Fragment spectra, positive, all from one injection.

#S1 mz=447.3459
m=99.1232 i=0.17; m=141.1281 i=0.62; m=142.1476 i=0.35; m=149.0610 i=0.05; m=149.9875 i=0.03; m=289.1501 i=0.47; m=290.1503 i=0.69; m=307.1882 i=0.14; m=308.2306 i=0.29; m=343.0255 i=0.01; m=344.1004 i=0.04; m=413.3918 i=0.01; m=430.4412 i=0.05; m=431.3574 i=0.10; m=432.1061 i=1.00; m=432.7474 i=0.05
Ion formula probably C28H47O4+. Some main peaks are unassigned, so the spectrum may be mixed. Retention 51.0 min.

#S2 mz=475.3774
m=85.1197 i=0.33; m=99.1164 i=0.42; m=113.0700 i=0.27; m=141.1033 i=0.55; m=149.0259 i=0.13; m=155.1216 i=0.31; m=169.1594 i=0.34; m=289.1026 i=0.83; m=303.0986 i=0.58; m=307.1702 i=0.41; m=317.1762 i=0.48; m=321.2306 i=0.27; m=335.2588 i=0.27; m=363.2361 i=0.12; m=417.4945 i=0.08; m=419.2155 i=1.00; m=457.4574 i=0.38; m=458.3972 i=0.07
Ion formula probably C30H51O4+. Some main peaks are unassigned, so the spectrum may be mixed. Retention 51.1 min.

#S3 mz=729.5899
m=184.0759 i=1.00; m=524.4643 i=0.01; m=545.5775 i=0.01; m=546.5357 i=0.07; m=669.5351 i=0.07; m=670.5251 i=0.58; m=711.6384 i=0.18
Likely formula C41H81N2O6P ([M+H]+, ion C41H82N2O6P+). (p = 0.82). Retention 51.3 min.
Peak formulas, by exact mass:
  184.0759 C12H10NO+
  669.5351 C38H74N2O5P+ loss of C3H8O

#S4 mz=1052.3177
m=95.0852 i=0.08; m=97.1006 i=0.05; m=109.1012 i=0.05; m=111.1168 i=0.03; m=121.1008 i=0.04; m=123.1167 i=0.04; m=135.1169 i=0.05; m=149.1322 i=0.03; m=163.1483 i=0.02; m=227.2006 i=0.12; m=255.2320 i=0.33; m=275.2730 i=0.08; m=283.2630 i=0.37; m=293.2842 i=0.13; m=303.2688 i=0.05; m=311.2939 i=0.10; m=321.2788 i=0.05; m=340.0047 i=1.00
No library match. No formula scored well. Fragments with one fitting formula: 135.1169 C10H15+, 109.1012 C8H13+, 95.0852 C7H11+. Retention 51.5 min.

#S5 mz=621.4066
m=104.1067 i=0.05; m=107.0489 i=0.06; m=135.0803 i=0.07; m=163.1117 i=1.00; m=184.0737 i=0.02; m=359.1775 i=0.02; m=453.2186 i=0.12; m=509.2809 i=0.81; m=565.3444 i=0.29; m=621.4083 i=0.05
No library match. Ranked ion formulas (unconfirmed): C32H58N2NaO8+ (score 0.25, explains 100%). Precursor loses C4H8 to 565.3444. Fragments with one fitting formula: 163.1117 C11H15O+, 135.0803 C9H11O+, 104.1067 C5H14NO+. Retention 51.5 min.

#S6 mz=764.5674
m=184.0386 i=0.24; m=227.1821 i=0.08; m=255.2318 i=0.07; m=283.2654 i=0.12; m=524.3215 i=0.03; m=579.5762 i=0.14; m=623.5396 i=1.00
Ion formula probably C43H79N3O6P+. This scan alone may not settle the call. (p = 0.72). Retention 52.8 min.
Peak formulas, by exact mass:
  184.0386 C11H6NO2+
  255.2318 C16H31O2+

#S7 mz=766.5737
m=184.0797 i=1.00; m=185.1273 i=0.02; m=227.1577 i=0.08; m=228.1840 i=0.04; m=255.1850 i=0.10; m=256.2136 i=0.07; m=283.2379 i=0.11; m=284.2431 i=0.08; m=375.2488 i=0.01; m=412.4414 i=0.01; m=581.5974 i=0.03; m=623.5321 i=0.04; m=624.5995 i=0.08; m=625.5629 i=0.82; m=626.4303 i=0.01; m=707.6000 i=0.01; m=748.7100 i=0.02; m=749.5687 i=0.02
Ion formula probably C44H81NO7P+. Some main peaks are unassigned, so the spectrum may be mixed. Retention 53.0 min.

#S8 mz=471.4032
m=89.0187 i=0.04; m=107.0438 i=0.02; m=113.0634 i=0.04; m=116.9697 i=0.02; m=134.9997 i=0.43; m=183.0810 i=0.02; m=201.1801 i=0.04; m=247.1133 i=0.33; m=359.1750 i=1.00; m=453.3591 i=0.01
The ion is C28H55O5+. This scan alone may not settle the call. Some main peaks are unassigned, so the spectrum may be mixed. Retention 53.2 min.

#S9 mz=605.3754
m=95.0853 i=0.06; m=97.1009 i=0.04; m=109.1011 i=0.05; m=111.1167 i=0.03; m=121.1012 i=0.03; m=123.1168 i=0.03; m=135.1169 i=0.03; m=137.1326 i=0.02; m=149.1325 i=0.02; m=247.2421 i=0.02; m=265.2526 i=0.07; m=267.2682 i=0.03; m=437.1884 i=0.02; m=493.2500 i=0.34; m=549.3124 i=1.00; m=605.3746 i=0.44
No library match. Ranked ion formulas (unconfirmed): C38H54O4P+ (score 0.16, explains 100%); C45H49O+ (score 0.09, explains 100%). Precursor loses C4H8 to 549.3124. Fragments with one fitting formula: 109.1011 C8H13+, 95.0853 C7H11+. Retention 53.6 min.

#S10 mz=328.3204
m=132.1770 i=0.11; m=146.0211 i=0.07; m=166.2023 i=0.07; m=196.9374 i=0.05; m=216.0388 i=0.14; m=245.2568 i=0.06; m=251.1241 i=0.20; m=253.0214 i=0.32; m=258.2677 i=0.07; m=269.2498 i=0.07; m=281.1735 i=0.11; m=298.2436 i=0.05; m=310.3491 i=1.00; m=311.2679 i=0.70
The ion is C20H42NO2+. Retention 53.6 min.

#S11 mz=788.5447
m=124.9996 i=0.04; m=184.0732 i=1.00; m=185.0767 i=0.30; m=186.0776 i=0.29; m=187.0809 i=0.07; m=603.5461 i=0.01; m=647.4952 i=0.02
Likely the lipid PS 36:2 (C42H78NO10P, [M+H]+). (p = 0.83). Retention 53.8 min.
Peak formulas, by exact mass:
  124.9996 C2H6O4P+
  184.0732 C5H15NO4P+

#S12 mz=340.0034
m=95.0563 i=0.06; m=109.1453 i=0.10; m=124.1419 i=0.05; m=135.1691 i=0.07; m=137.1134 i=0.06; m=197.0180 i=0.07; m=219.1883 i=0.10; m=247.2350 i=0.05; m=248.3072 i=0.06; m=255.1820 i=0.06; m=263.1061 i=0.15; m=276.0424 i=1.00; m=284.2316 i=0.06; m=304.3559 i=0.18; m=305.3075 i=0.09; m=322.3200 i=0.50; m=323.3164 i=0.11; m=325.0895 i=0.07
Ion formula probably C14H11ClNO5S+. Retention 53.9 min.

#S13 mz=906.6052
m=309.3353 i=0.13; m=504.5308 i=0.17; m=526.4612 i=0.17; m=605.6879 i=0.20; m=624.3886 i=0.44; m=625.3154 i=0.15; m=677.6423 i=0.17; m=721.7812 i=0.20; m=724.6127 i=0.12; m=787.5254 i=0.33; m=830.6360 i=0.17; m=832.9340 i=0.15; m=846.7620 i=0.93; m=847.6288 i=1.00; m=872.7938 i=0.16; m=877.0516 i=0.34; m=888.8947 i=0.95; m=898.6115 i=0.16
Ion formula probably C47H89NO13P+. Some main peaks are unassigned, so the spectrum may be mixed. Retention 54.0 min.

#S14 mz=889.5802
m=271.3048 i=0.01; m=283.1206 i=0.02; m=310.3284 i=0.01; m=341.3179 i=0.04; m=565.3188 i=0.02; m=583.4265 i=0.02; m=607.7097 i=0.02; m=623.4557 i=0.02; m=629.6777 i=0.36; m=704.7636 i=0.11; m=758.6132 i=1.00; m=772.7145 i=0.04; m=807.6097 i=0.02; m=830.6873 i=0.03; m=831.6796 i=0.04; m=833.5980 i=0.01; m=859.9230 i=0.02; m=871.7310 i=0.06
Ion formula probably C47H86O13P+. Another ion of the same compound would help confirm this. Some main peaks are unassigned, so the spectrum may be mixed. Retention 54.0 min.

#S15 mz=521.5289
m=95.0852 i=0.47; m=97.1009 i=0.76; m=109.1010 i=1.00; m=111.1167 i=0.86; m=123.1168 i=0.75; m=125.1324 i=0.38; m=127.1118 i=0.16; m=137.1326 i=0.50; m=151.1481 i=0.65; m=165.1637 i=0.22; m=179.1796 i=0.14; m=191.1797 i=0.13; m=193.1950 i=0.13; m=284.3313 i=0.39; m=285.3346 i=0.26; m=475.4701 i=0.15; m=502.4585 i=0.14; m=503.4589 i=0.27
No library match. Ranked ion formulas (unconfirmed): C35H69O2+ (score 0.62, explains 79%). Assuming C35H69O2+: peaks explained: 193.1950 C14H25+, 191.1797 C14H23+, 179.1796 C13H23+, 165.1637 C12H21+, 151.1481 C11H19+, 137.1326 C10H17+, 127.1118 C8H15O+, 125.1324 C9H17+, 123.1168 C9H15+, 111.1167 C8H15+, 109.1010 C8H13+, 97.1009 C7H13+, 95.0852 C7H11+. Retention 54.1 min.

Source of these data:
Organism or sample type: Homo sapiens
Instrument: LTQ Orbitrap Velos
Material: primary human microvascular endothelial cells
Extract: MPLEx chloroform phase (lipids)
Time: 24 h
Method: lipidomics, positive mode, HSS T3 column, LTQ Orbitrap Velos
Treatment: icMERS-CoV infection
Study: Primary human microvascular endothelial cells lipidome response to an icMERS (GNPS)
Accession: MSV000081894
